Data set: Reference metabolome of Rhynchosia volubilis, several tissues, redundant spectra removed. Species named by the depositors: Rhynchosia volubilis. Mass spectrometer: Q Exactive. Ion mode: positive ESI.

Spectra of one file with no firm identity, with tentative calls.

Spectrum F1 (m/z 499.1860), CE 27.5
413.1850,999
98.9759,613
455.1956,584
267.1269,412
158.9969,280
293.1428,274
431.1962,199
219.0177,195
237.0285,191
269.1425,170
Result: Losses from the precursor: CO2 to 455.1956, C3H2O3 to 413.1850.

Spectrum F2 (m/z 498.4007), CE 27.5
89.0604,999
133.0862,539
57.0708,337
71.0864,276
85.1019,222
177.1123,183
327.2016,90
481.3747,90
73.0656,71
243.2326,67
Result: [M+NH4]+ of C25H52O8; a weak lead is CCCCCCCCCCCOCCOCCOCCOCCOCCOCCOCCO or something close to it.
Candidates for C25H52O8 [M+NH4]+, with the chance of each: 30% CCCCCCCCCCOCC(C)OCCOCCOCCOCCOCCOCCO; 12% CCCCCCCCCCCOCCOCCOCCOCCOCCOCCOCCO; 58% something else
Annotated peaks: 57.0708 C4H9+; 71.0864 C5H11+; 73.0656 C4H9O+; 85.1019 C6H13+; 89.0604 C4H9O2+; 133.0862 C6H13O3+; 177.1123 C8H17O4+; 243.2326 C15H31O2+; 327.2016 C14H31O8+ (C11H25N lost); 481.3747 C25H53O8+ (NH3 lost)

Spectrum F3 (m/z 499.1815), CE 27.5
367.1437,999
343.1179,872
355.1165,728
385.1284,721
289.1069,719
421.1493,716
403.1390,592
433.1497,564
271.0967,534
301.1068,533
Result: The ion is C23H31O12+.
Annotated peaks: 271.0967 C16H15O4+; 289.1069 C16H17O5+; 301.1068 C17H17O5+ (C6H14O7 lost); 385.1284 C21H21O7+ (C2H10O5 lost); 403.1390 C21H23O8+ (C2H8O4 lost); 421.1493 C21H25O9+ (C2H6O3 lost); 433.1497 C22H25O9+ (CH6O3 lost)
